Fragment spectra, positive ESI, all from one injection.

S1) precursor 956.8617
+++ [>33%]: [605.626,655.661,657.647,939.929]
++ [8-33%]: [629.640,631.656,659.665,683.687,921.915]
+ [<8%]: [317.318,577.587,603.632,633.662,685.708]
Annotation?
Ion formula probably C61H114NO6+. Eluted at 29.0 min.

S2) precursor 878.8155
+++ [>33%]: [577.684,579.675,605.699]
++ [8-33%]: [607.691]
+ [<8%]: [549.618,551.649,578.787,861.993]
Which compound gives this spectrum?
Ion formula probably C55H108NO6+. Eluted at 29.0 min.

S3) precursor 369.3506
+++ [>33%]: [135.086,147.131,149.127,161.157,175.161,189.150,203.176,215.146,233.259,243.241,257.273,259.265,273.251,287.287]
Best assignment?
The ion is C27H45+. A better scan would help confirm this. Some main peaks are unassigned, so the spectrum may be mixed. Eluted at 29.0 min.

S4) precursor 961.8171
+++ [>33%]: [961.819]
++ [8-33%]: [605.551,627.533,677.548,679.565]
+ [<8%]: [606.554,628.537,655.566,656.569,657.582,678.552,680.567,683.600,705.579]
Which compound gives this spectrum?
Ion formula probably C61H110NaO6+. Eluted at 29.0 min.
Peaks:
- 605.551 C39H73O4+
- 655.566 C43H75O4+
- 657.582 C43H77O4+
- 677.548 C43H74NaO4+
- 683.600 C45H79O4+
- 705.579 C45H78NaO4+
- 961.819 C61H110NaO6+ (precursor)

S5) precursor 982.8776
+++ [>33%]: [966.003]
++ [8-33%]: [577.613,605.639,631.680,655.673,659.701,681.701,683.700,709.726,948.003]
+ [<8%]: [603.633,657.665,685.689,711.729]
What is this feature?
Ion formula probably C63H116NO6+. Eluted at 29.1 min.

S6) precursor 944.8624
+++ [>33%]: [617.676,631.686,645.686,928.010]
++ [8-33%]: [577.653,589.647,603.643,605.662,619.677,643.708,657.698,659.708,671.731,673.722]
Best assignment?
Ion formula probably C60H114NO6+. A better scan would help confirm this. Eluted at 29.1 min.

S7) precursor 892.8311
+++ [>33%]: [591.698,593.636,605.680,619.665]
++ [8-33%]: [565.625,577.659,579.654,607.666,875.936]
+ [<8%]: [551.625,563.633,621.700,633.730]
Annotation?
The ion is C56H110NO6+. A better scan would help confirm this. Eluted at 29.1 min.

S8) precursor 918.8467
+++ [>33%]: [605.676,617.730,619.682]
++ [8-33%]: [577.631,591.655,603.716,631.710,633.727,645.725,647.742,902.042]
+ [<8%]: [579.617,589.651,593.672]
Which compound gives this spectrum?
Ion formula probably C58H112NO6+. Eluted at 29.1 min.

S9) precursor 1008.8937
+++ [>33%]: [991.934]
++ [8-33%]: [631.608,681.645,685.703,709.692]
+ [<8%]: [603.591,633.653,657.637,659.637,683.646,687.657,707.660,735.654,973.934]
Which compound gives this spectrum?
Ion formula probably C65H118NO6+. Some main peaks are unassigned, so the spectrum may be mixed. Eluted at 29.2 min.

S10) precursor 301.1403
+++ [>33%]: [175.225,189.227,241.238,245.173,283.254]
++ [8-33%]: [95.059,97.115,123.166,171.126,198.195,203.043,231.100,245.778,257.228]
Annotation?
The ion is C16H22NaO4+. This ion alone may not settle the call. Some main peaks are unassigned, so the spectrum may be mixed. Eluted at 29.2 min.

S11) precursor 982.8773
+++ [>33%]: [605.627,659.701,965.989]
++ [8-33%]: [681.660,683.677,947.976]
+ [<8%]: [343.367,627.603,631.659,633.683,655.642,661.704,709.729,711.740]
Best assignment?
Ion formula probably C63H116NO6+. Eluted at 29.2 min.

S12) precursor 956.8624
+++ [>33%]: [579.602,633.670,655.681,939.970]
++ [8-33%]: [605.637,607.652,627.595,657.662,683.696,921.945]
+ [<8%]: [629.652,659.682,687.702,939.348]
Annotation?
Ion formula probably C61H114NO6+. Eluted at 29.2 min.

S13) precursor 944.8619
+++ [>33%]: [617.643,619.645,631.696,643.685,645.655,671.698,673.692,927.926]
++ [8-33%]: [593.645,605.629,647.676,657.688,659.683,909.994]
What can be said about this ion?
Ion formula probably C60H114NO6+. Eluted at 29.2 min.

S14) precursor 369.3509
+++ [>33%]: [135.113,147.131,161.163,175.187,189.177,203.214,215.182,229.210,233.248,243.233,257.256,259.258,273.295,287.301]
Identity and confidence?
Ion formula probably C27H45+. A better scan would help confirm this. Some main peaks are unassigned, so the spectrum may be mixed. Eluted at 29.2 min.

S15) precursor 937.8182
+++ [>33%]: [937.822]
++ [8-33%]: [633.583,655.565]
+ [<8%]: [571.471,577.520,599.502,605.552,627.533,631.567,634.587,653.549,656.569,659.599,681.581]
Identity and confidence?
Ion C59H110NaO6+, likely [M+Na]+ of C59H110O6; structure open. (p = 0.89). Eluted at 29.3 min.
Peaks:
- 577.520 C37H69O4+
- 605.552 C39H73O4+
- 631.567 C41H75O4+
- 633.583 C41H77O4+
- 653.549 C41H74NaO4+
- 659.599 C43H79O4+
- 681.581 C43H78NaO4+
- 937.822 C59H110NaO6+ (precursor)

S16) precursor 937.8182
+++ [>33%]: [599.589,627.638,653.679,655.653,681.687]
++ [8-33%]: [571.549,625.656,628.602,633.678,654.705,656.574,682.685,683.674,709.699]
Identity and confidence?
The ion is C59H110NaO6+. A better scan would help confirm this. Eluted at 29.3 min.

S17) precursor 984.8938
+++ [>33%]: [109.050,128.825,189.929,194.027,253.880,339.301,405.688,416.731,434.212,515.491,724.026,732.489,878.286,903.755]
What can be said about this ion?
Ion formula probably C63H118NO6+. Eluted at 29.4 min.

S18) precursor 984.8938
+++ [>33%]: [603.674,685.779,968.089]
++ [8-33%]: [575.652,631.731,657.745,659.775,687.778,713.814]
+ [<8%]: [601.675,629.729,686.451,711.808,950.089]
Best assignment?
Ion formula probably C63H118NO6+. Eluted at 29.4 min.

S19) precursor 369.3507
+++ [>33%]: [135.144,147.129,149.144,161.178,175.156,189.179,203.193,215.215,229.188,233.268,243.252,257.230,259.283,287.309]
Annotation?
Ion formula probably C27H45+. A better scan would help confirm this. Some main peaks are unassigned, so the spectrum may be mixed. Eluted at 29.4 min.

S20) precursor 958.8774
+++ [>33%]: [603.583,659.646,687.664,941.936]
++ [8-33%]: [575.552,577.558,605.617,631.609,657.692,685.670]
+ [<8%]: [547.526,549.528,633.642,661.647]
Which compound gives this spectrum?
Ion formula probably C61H116NO6+. Eluted at 29.4 min.

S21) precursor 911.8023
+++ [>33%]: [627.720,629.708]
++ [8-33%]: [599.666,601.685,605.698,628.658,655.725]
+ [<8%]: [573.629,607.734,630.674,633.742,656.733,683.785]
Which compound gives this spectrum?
The ion is C57H108NaO6+. A better scan would help confirm this. Eluted at 29.4 min.

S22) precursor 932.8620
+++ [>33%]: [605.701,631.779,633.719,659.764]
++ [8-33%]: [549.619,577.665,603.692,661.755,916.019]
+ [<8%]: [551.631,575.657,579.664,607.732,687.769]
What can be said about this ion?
Ion formula probably C59H114NO6+. Eluted at 29.5 min.

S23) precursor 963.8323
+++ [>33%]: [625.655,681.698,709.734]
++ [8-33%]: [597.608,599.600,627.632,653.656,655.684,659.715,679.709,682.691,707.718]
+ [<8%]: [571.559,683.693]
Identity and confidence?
Ion formula probably C61H112NaO6+. A better scan would help confirm this. Eluted at 29.5 min.

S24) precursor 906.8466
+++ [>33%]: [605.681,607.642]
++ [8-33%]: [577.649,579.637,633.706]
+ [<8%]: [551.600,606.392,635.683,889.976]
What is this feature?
The ion is C57H112NO6+. A better scan would help confirm this. Eluted at 29.5 min.

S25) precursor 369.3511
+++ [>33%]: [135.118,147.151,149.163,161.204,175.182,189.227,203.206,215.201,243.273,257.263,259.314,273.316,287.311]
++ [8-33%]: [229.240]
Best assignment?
The ion is C27H45+. A better scan would help confirm this. Some main peaks are unassigned, so the spectrum may be mixed. Eluted at 29.6 min.

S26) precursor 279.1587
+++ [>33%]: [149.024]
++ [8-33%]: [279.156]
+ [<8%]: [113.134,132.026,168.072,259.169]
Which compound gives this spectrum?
Ion C16H23O4+, likely [M+H]+ of C16H22O4; structure open. Likely class: Benzene and substituted derivatives. (p = 0.77). Eluted at 29.6 min.
Peaks:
- 149.024 C8H5O3+ loss of C8H18O
- 279.156 C16H23O4+ (precursor)
Candidates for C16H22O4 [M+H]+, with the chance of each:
- Dibutyl phthalate, CCCCOC(=O)c1ccccc1C(=O)OCCCC 0.27
- Diisobutyl phthalate, CC(C)COC(=O)c1ccccc1C(=O)OCC(C)C 0.08
- Octyl hydrogen phthalate, CCCCCCCCOC(=O)c1ccccc1C(=O)O 0.06
- other 0.59

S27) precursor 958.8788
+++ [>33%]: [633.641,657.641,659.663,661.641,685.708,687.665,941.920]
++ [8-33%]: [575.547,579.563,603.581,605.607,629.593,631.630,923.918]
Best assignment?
Ion formula probably C61H116NO6+. Eluted at 29.6 min.

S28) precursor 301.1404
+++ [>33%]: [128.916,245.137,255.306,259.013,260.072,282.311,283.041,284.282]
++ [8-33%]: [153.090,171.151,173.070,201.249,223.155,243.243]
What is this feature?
Ion formula probably C16H22NaO4+. A better scan would help confirm this. Some main peaks are unassigned, so the spectrum may be mixed. Eluted at 29.6 min.

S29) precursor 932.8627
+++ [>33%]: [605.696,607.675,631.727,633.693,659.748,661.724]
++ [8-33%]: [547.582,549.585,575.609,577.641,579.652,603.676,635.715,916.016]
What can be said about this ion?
Ion C59H114NO6+, likely [M+NH4]+ of C59H110O6; structure open. (p = 0.86). Eluted at 29.6 min.
Peaks:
- 547.582 C38H75O+
- 605.696 C43H89+
- 607.675 C42H87O+
- 633.693 C44H89O+
- 661.724 C46H93O+

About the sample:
Sample origin: Homo sapiens
Instrument: LTQ Orbitrap Velos
Study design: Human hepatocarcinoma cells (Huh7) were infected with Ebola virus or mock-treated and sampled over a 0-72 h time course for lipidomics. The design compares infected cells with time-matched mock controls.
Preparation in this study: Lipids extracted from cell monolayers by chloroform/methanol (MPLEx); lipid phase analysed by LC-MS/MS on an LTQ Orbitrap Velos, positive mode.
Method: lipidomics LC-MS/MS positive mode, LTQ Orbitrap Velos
Time: 72 h
Extract: chloroform/methanol lipid phase (MPLEx)
Treatment: Ebola virus infection
Material: hepatocarcinoma cell line cells
Data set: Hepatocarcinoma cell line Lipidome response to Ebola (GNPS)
